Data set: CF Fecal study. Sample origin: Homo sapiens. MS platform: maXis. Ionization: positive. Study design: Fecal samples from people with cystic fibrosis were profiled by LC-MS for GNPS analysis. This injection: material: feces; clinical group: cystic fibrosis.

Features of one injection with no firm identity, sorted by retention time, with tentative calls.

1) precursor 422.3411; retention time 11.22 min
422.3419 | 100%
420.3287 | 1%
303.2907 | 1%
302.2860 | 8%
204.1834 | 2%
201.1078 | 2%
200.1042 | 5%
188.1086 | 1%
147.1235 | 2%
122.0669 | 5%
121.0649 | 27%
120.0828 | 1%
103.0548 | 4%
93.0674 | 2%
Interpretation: Small ions: 147.1235 C5H15N4O+, 121.0649 C8H9O+, 103.0548 C8H7+.

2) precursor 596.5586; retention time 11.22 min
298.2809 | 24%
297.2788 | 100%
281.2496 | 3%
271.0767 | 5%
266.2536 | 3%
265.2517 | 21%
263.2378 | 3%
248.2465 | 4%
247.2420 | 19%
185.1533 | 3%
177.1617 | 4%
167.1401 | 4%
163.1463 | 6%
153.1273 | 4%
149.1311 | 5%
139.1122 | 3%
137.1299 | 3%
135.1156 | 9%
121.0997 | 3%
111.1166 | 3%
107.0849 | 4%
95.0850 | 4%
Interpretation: C37H74NO4+; most likely C37H70O4 as [M+NH4]+. No structure assigned. Estimated probability 0.80.
Peaks: 95.0850 C7H11+; 107.0849 C8H11+; 135.1156 C10H15+; 247.2420 C18H31+; 265.2517 C18H33O+; 297.2788 C19H37O2+

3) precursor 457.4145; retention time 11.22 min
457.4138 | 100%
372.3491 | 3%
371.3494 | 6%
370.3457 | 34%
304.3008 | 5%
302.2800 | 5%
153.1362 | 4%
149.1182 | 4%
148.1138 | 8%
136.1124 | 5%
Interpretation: Small ions: 136.1124 C9H14N+. Ranked ion formulas (unconfirmed): C30H53N2O+ (score 0.36, explains 50%).
